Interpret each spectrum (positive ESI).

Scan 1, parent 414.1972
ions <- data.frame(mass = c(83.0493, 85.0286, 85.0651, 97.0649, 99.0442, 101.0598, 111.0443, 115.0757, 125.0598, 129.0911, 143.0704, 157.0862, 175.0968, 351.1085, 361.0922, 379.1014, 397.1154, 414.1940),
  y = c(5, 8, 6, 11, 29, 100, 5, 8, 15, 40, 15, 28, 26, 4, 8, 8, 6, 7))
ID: Assigned ions: 129.0911 C7H13O2+, 101.0598 C5H9O2+. Best ion formula, uncertain: C16H32NO11+. Confidence 0.88. Observed at 2.5 min.

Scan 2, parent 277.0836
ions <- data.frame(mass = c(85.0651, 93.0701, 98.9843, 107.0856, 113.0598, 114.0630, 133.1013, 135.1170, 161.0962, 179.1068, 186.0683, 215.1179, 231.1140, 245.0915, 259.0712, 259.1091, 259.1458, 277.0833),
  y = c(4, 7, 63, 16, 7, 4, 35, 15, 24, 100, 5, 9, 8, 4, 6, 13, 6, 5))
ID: Precursor loses H3PO4 to 179.1068. Assigned ions: 179.1068 C11H15O2+, 98.9843 H4O4P+. Ion C11H18O6P+, likely [M+H]+ of C11H17O6P; structure open. Confidence 0.79. Observed at 2.7 min.

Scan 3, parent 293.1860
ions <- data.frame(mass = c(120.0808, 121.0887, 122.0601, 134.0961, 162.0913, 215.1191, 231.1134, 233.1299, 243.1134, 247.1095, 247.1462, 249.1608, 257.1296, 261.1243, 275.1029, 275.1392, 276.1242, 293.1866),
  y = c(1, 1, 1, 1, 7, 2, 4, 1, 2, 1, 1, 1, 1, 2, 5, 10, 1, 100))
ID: Ion formula C16H25N2O3+; adduct and structure open. This ion alone may not settle the call. Observed at 3.1 min.

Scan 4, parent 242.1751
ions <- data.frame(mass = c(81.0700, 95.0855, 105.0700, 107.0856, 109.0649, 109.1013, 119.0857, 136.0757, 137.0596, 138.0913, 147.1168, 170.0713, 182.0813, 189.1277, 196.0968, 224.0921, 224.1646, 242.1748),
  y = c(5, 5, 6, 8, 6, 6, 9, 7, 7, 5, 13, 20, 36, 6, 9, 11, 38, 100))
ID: Precursor loses H2O to 224.1646. Peaks explained: 224.1646 C13H22NO2+, 147.1168 C11H15+. Ion C13H24NO3+, likely [M+H]+ of C13H23NO3; structure open. Confidence 0.84. Observed at 3.3 min.

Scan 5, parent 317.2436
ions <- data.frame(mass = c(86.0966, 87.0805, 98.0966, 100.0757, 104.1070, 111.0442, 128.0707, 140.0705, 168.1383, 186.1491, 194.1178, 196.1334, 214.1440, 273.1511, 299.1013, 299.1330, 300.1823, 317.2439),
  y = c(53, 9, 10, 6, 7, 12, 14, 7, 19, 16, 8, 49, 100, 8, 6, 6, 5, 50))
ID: Assigned ions: 214.1440 C11H20NO3+, 186.1491 C10H20NO2+, 168.1383 C10H18NO+, 128.0707 C6H10NO2+, 111.0442 C6H7O2+, 86.0966 C5H12N+. Ion C16H33N2O4+, likely [M+H]+ of C16H32N2O4; structure open. Class: Fatty Acyls. Confidence 0.88. Observed at 3.6 min.
Chance of each structure for C16H32N2O4 [M+H]+: O=C(CCCCC(=O)NCCCCCO)NCCCCCO (in silico) 15%; none of these 85%

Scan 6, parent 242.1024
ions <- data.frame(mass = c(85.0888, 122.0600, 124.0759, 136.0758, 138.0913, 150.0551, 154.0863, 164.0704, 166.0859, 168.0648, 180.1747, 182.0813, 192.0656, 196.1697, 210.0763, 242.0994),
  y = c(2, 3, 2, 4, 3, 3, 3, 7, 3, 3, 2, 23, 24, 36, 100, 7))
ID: Precursor loses CH4O to 210.0763, C2H4O2 to 182.0813. Peaks explained: 210.0763 C10H12NO4+, 192.0656 C10H10NO3+, 182.0813 C9H12NO3+, 164.0704 C9H10NO2+. Ion C11H16NO5+, likely [M+H]+ of C11H15NO5; structure open. Confidence 0.88. Observed at 3.8 min.

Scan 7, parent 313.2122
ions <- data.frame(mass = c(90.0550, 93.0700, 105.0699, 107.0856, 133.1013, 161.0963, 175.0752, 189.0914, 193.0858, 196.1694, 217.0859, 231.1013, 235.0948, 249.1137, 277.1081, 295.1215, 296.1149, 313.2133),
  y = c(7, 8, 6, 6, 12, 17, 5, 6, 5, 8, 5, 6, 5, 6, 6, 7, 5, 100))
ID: Assigned ions: 196.1694 C12H22NO+, 161.0963 C11H13O+, 133.1013 C10H13+, 93.0700 C7H9+. Best ion formula, uncertain: C16H29N2O4+. Confidence 0.81. Observed at 3.9 min.

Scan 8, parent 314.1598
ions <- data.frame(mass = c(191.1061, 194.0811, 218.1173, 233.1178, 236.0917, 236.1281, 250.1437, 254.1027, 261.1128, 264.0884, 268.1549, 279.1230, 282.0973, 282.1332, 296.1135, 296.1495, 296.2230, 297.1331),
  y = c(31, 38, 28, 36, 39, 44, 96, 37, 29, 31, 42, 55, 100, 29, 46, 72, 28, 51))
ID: Precursor loses NH3 to 297.1331, H2O to 296.1495, H2O + NH3 to 279.1230, CH2O2 + H2O to 250.1437. Main product ions: 297.1331 C15H21O6+, 296.1495 C15H22NO5+, 279.1230 C15H19O5+, 268.1549 C14H22NO4+, 250.1437 C14H20NO3+, 236.1281 C13H18NO3+. Best ion formula, uncertain: C15H24NO6+. Confidence 0.86. Observed at 4.1 min.

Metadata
Source given for the study: environmental samples
Instrument: Q Exactive
Extract: solid phase extraction (PPL), methanol
Material: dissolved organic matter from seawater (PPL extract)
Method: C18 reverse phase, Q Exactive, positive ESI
Study: Lab ETNP 2017 and 2018
